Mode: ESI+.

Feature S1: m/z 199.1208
**low abundance, below 10%** 77.010 78.030
**less abundant, 10-30%** 60.998 63.021 [C5H3+] 71.056 89.038 [C7H5+] 90.046 102.031 102.045 103.054 [C8H7+ (loss of C5H8N2)] 104.048 [C7H6N+ (loss of C6H9N)] 111.019 115.052 [C9H7+ (loss of C4H8N2)] 117.052
**abundant, above 30% of base peak** 51.022 [C4H3+] 65.037 77.037 [C6H5+] 91.053 [C7H7+]
-> Ion C13H15N2+, likely [M+H]+ of C13H14N2; structure open. tR 1.2 min.

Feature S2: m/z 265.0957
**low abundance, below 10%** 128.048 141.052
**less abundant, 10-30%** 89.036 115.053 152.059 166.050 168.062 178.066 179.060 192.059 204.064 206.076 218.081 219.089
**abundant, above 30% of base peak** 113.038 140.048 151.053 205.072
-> Ion C16H13N2O2+, likely [M+H]+ of C16H12N2O2; structure open. tR 1.3 min.

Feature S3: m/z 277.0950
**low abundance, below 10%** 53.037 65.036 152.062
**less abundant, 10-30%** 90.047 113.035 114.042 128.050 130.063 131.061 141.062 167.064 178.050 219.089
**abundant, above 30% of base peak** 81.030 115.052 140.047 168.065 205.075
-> Ranked ion formulas (unconfirmed): C9H17N4O4S+ 0.09. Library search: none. tR 1.3 min.

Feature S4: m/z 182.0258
**less abundant, 10-30%** 50.013 57.067 58.983 63.022 [C5H3+] 65.039 [C5H5+] 67.974 68.977 74.012 78.033 [C5H4N+] 86.004 [C3H4NS+ (loss of C5H4O2)] 101.036 129.061 139.049
**abundant, above 30% of base peak** 51.022 [C4H3+] 52.031 56.978 [C2HS+] 57.987 58.994 [C2H3S+]
-> Ion formula probably C8H8NO2S+. This scan alone may not settle the call. tR 1.3 min.

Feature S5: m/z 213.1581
**low abundance, below 10%** 57.059 65.039 [C5H5+]
**less abundant, 10-30%** 51.022 [C4H3+] 56.050 [C3H6N+] 58.029 [C2H4NO+] 63.021 77.038 [C6H5+] 79.052 81.040 81.057 90.047 128.053 141.063 151.060 158.097 187.048
**abundant, above 30% of base peak** 53.040 [C4H5+] 55.053 [C4H7+]
-> Composition C11H21N2O2+; not identified further. This scan alone may not settle the call. tR 1.3 min.

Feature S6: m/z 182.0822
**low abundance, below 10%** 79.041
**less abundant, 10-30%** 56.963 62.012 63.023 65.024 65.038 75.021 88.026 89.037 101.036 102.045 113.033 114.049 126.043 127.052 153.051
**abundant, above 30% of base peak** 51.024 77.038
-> Small ions: 63.023 C5H3+, 51.024 C4H3+. Ranked ion formulas (unconfirmed): C9H12NO3+ 0.32. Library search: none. tR 1.4 min.

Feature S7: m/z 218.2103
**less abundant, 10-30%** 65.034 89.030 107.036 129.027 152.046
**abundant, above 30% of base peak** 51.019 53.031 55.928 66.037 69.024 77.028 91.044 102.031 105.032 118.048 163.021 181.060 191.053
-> Ion formula probably C12H28NO2+. This scan alone may not settle the call. Some main peaks are unassigned, so the spectrum may be mixed. tR 1.4 min.

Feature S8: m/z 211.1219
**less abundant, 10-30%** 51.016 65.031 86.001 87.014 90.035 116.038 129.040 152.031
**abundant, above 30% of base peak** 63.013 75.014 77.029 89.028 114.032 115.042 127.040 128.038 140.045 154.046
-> Composition C14H15N2+; not identified further. This scan alone may not settle the call. Some main peaks are unassigned, so the spectrum may be mixed. tR 1.4 min.

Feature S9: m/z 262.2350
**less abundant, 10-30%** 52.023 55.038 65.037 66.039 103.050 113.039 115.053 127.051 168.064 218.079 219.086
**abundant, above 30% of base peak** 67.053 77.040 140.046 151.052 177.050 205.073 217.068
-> Ion formula probably C14H32NO3+. This scan alone may not settle the call. Some main peaks are unassigned, so the spectrum may be mixed. tR 1.5 min.

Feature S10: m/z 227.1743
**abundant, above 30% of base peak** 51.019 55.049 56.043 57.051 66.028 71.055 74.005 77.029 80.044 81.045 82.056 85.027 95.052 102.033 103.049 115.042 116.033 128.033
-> Ion formula probably C12H23N2O2+. This scan alone may not settle the call. Some main peaks are unassigned, so the spectrum may be mixed. tR 1.5 min.

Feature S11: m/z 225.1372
**low abundance, below 10%** 65.037 [C5H5+] 69.067 70.064 [C4H8N+] 75.023 77.036 129.047 153.059
**less abundant, 10-30%** 51.021 101.037 [C8H5+] 113.039 [C9H5+] 140.049 [C10H6N+ (loss of C5H11N)] 155.063 169.072 181.070
**abundant, above 30% of base peak** 115.054 [C9H7+] 127.054 [C10H7+ (loss of C5H10N2)] 128.049 [C9H6N+ (loss of C6H11N)] 154.062
-> Ion C15H17N2+, likely [M+H]+ of C15H16N2; structure open. tR 1.5 min.
Ranked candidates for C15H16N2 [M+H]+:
- 1-butyl-9H-pyrido[3,4-b]indole, CCCCc1nccc2c1[nH]c1ccccc12: 23%
- 1-(2-methylpropyl)-9H-pyrido[3,4-b]indole, CC(C)Cc1nccc2c1[nH]c1ccccc12: 17%
- something else: 60%

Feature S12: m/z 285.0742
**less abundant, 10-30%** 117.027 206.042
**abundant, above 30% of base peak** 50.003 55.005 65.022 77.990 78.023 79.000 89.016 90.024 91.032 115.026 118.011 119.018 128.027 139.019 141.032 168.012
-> Composition C16H13O5+; not identified further. This scan alone may not settle the call. Some main peaks are unassigned, so the spectrum may be mixed. tR 1.6 min.

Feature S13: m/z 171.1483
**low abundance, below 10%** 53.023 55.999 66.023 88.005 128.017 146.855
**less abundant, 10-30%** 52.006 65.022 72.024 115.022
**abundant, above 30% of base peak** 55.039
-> Composition C9H19N2O+; not identified further. This scan alone may not settle the call. Some main peaks are unassigned, so the spectrum may be mixed. tR 1.6 min.

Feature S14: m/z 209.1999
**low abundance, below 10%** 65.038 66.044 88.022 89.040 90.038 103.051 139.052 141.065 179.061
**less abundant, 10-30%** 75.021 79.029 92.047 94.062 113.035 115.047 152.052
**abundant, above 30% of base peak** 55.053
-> Composition C13H25N2+; not identified further. This scan alone may not settle the call. tR 1.6 min.

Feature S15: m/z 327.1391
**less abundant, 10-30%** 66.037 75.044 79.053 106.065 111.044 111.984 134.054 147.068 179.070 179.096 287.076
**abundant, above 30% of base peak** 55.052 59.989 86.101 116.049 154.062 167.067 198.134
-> Small ions: 106.065 C7H8N+, 75.044 C3H7O2+, 55.052 C4H7+. No confident formula. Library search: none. tR 1.6 min.

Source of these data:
Source: Antarctic bacteria
MS platform: Agilent QTOF
Medium: IMA
Dataset: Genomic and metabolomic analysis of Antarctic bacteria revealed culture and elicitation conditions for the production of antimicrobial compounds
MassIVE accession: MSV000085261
